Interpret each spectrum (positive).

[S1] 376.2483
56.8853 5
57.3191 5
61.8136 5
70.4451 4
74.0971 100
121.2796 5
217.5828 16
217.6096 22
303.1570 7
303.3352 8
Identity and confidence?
C22H34NO4+; most likely C22H33NO4 as [M+H]+. No structure assigned. Likely class: Benzodioxoles. (p = 0.86). RT = 8.0 min.
Assigned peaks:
  74.0971 C4H12N+

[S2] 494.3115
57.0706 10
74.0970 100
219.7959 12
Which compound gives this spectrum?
Best ion formula, uncertain: C27H44NO7+. This ion alone may not settle the call. (p = 0.58). RT = 8.1 min.
Assigned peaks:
  57.0706 C4H9+
  74.0970 C4H12N+

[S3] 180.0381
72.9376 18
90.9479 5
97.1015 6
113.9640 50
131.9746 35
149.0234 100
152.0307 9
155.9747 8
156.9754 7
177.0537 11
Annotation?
Reads as inorganic or metal-containing ion. (p = 0.80). RT = 8.2 min

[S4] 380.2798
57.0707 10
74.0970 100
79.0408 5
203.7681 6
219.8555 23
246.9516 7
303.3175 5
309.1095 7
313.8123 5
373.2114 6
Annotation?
The ion is C22H38NO4+. This scan alone may not settle the call. (p = 0.95). RT = 8.6 min.
Assigned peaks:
  57.0707 C4H9+
  74.0970 C4H12N+

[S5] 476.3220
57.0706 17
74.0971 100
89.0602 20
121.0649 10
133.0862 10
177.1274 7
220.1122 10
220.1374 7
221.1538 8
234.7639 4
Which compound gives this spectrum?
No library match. Ranked ion formulas (unconfirmed): C24H46NO8+ 0.84. Under C24H46NO8+: fragment formulas: 221.1538 C14H21O2+, 220.1122 C16H14N+, 177.1274 C12H17O+, 133.0862 C6H13O3+, 121.0649 C8H9O+, 89.0602 C4H9O2+, 57.0706 C4H9+. RT = 8.7 min

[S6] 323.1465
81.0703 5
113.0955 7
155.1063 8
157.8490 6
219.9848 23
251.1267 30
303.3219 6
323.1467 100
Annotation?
Best ion formula, uncertain: C15H24NaO6+. This scan alone may not settle the call. (p = 0.87). RT = 8.7 min.
Assigned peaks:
  81.0703 C6H9+
  113.0955 C7H13O+
  155.1063 C9H15O2+ (loss of C6H9NaO4)
  251.1267 C12H20NaO4+ (loss of C3H4O2)
  323.1467 precursor

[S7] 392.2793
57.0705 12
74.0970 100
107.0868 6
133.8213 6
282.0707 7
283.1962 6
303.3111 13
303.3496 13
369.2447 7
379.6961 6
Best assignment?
C23H38NO4+; most likely C23H37NO4 as [M+H]+. No structure assigned. (p = 0.72). RT = 8.9 min.
Assigned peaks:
  57.0705 C4H9+
  74.0970 C4H12N+
  107.0868 C8H11+
Ranked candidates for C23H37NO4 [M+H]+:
  CCN(CC)C(=O)C1CCC2C3CCC(=O)C(C)(CCC(=O)O)C3CCC12C 38%
  methyl 4-[11-(butylamino)-11-oxoundecoxy]benzoate, CCCCNC(=O)CCCCCCCCCCOc1ccc(C(=O)OC)cc1 26%
  none of these 36%

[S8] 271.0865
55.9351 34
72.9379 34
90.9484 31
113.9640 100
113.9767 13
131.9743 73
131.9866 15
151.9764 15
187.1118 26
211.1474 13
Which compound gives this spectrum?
Likely iron adduct ion: FeC11H21NO3+. (p = 0.87). RT = 9.1 min

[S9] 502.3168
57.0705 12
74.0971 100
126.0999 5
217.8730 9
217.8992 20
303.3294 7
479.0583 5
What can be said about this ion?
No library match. Ranked ion formulas (unconfirmed): C29H44NO6+ 0.10. Fragments with one fitting formula: 74.0971 C4H12N+. RT = 9.2 min

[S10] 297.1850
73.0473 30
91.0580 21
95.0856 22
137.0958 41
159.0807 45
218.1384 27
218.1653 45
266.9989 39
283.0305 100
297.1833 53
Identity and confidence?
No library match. No confident formula. Fragments with one fitting formula: 95.0856 C7H11+. RT = 9.5 min

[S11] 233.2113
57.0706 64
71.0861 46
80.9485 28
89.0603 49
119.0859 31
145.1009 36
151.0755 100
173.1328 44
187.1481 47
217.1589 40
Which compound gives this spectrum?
Best ion formula, uncertain: C13H29O3+. The call may need more than this one scan. RT = 9.5 min

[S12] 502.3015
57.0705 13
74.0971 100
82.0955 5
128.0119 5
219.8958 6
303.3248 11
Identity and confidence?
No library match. Ranked ion formulas (unconfirmed): C25H44NO9+ 0.34. Fragments with one fitting formula: 74.0971 C4H12N+, 57.0705 C4H9+. RT = 9.6 min

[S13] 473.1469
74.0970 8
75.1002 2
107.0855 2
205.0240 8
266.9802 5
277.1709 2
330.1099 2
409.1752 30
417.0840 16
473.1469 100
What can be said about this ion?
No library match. No confident formula. Fragments with one fitting formula: 107.0855 C8H11+, 74.0970 C4H12N+. RT = 9.7 min

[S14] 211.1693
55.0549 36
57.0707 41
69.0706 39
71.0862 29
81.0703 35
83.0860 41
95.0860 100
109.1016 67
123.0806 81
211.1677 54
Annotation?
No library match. Ranked ion formulas (unconfirmed): C13H23O2+ 0.90. Under C13H23O2+: fragment formulas: 123.0806 C8H11O+, 109.1016 C8H13+, 95.0860 C7H11+, 83.0860 C6H11+, 81.0703 C6H9+, 71.0862 C5H11+, 69.0706 C5H9+, 57.0707 C4H9+, 55.0549 C4H7+. RT = 9.7 min

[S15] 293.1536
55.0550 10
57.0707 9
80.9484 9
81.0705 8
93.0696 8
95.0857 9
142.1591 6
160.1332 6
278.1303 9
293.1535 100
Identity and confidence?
Best ion formula, uncertain: C20H21O2+. (p = 0.73). RT = 9.7 min.
Assigned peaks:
  55.0550 C4H7+
  57.0707 C4H9+
  81.0705 C6H9+
  93.0696 C7H9+
  95.0857 C7H11+ (loss of C13H10O2)
  278.1303 C19H18O2+•
  293.1535 precursor

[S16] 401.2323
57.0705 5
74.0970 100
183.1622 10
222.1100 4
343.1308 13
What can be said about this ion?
The ion is C24H33O5+. This scan alone may not settle the call. Much of the strong signal is not assigned to this ion. RT = 9.8 min

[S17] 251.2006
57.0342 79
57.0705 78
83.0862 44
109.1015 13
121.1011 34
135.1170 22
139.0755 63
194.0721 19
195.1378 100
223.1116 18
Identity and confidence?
C16H27O2+; most likely C16H26O2 as [M+H]+. No structure assigned. (p = 0.77). RT = 9.8 min.
Assigned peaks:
  57.0342 C3H5O+ (loss of C13H22O)
  57.0705 C4H9+ (loss of C12H18O2)
  83.0862 C6H11+ (loss of C10H16O2)
  109.1015 C8H13+ (loss of C8H14O2)
  121.1011 C9H13+ (loss of C7H14O2)
  135.1170 C10H15+ (loss of C6H12O2)
  139.0755 C8H11O2+ (loss of C8H16)
  195.1378 C12H19O2+ (loss of C4H8)

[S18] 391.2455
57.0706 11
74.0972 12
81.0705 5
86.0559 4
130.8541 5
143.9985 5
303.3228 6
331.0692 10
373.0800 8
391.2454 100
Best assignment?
Best ion formula, uncertain: C21H36NaO5+. This ion alone may not settle the call. RT = 9.9 min

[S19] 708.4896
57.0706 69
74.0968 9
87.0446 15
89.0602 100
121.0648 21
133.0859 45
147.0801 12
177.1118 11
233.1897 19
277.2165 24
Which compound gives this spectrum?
[M+NH4]+ of C36H66O12, probably Octoxynol-11, CC(C)(C)CC(C)(C)c1ccc(OCCOCCOCCOCCOCCOCCOCCOCCOCCOCCOCCO)cc1. Likely class: Benzene and substituted derivatives. (p = 0.75). RT = 9.9 min.
Assigned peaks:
  57.0706 C4H9+ (piece *C(C)(C)C)
  87.0446 C4H7O2+
  89.0602 C4H9O2+ (piece *CCOCCO)
  121.0648 C8H9O+
  133.0859 C6H13O3+ (piece *CCOCCOCCO)
  147.0801 C10H11O+
  177.1118 C8H17O4+ (piece *CCOCCOCCOCCO)
  233.1897 C16H25O+ (piece *CCOc1ccc(C(C)(C)CC(C)(C)C)cc1)
  277.2165 C18H29O2+ (piece *CCOCCOc1ccc(C(C)(C)CC(C)(C)C)cc1)
Ranked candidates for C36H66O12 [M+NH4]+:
  Octoxynol-11, CC(C)(C)CC(C)(C)c1ccc(OCCOCCOCCOCCOCCOCCOCCOCCOCCOCCOCCO)cc1 75%
  CCCCCCCCc1ccc(OCCOCCOCCOCCOCCOCCOCCOCCOCCOCCOCCO)cc1 3%
  none of these 22%

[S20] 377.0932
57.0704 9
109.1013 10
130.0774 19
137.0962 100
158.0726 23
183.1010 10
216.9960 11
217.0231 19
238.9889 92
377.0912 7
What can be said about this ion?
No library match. No confident formula. Fragments with one fitting formula: 137.0962 C9H13O+, 109.1013 C8H13+, 57.0704 C4H9+. RT = 10.0 min

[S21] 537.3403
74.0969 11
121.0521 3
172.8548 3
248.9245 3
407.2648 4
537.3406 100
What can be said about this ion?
Best ion formula, uncertain: C28H50NaO8+. This ion alone may not settle the call. RT = 10.1 min

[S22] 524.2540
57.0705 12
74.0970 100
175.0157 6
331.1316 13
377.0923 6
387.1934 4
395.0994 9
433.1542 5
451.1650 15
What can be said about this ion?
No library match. No confident formula. Fragments with one fitting formula: 74.0970 C4H12N+, 57.0705 C4H9+. RT = 10.2 min

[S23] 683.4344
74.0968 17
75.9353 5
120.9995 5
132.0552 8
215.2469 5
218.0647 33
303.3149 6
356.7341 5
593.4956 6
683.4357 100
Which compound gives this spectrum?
The ion is C35H64NaO11+. This ion alone may not settle the call. RT = 10.3 min

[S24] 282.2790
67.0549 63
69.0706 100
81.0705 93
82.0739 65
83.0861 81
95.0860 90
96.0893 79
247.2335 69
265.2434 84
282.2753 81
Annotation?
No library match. No confident formula. Fragments with one fitting formula: 95.0860 C7H11+, 83.0861 C6H11+, 81.0705 C6H9+. RT = 10.5 min

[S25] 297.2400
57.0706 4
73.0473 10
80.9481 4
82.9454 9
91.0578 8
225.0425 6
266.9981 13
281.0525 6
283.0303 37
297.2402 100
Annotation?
Reads as siloxane background ion. (p = 0.95). RT = 10.6 min

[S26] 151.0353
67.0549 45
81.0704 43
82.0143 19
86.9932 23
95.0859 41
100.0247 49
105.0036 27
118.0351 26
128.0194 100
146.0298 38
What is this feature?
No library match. No confident formula. Fragments with one fitting formula: 67.0549 C5H7+. RT = 10.6 min

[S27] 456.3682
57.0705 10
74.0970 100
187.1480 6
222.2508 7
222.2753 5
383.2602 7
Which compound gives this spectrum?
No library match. Ranked ion formulas (unconfirmed): C26H50NO5+ 0.27. Fragments with one fitting formula: 74.0970 C4H12N+. RT = 10.6 min

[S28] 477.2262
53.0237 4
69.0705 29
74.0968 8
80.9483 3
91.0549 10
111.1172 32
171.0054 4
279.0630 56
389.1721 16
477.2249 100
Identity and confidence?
Tentatively CC(C)C(=O)OCC(C)(C)C(OC(=O)c1ccccc1C(=O)OCc1ccccc1)C(C)C or a related isomer (C27H34O6, [M+Na]+). Likely class: Benzene and substituted derivatives. (p = 0.52). RT = 10.7 min.
Assigned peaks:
  69.0705 C5H9+
  91.0549 C7H7+
  111.1172 C8H15+
  279.0630 C15H12NaO4+ (loss of C12H22O2)
  477.2249 precursor
Ranked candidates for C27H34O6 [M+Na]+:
  CC(C)C(=O)OCC(C)(C)C(OC(=O)c1ccccc1C(=O)OCc1ccccc1)C(C)C 52%
  CCCC(=O)OCC(C)(C)C(OC(=O)c1ccccc1C(=O)OCc1ccccc1)C(C)C 6%
  none of these 42%

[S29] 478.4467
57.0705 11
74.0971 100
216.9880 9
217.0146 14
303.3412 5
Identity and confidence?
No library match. No confident formula. Fragments with one fitting formula: 74.0971 C4H12N+, 57.0705 C4H9+. RT = 11.1 min

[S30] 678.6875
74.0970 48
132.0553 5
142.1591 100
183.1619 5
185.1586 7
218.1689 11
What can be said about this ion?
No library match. Ranked ion formulas (unconfirmed): C43H88N3O2+ 0.37. Fragments with one fitting formula: 142.1591 C9H20N+, 74.0970 C4H12N+. RT = 11.2 min

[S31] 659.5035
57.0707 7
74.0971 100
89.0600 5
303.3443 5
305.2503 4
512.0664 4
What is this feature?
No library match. No confident formula. Fragments with one fitting formula: 89.0600 C4H9O2+, 74.0971 C4H12N+. RT = 11.3 min

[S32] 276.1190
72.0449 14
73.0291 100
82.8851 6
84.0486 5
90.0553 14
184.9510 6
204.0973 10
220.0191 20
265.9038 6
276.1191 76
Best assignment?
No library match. Ranked ion formulas (unconfirmed): C10H18N3O6+ 0.29. Fragments with one fitting formula: 90.0553 C3H8NO2+, 73.0291 C3H5O2+, 72.0449 C3H6NO+. RT = 11.8 min

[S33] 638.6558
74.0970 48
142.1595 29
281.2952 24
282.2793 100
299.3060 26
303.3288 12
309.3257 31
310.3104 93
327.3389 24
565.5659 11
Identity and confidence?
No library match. Ranked ion formulas (unconfirmed): C40H84N3O2+ 0.55. Under C40H84N3O2+: main product ions: 310.3104 C20H40NO+, 299.3060 C18H39N2O+, 282.2793 C18H36NO+, 281.2952 C18H37N2+, 142.1595 C9H20N+, 74.0970 C4H12N+. RT = 11.9 min

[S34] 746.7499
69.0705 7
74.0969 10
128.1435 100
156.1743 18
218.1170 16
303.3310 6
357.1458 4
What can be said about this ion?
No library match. Ranked ion formulas (unconfirmed): C48H96N3O2+ 0.22. Fragments with one fitting formula: 128.1435 C8H18N+, 74.0969 C4H12N+, 69.0705 C5H9+. RT = 12.2 min

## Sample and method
Source given for the study: environmental samples
Instrument: Q Exactive
Preparation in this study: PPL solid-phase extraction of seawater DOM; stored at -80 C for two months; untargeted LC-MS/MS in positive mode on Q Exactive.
Method: LC-MS/MS positive mode, Q Exactive
Material: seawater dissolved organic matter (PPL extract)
Setting: shipboard incubation experiment
Data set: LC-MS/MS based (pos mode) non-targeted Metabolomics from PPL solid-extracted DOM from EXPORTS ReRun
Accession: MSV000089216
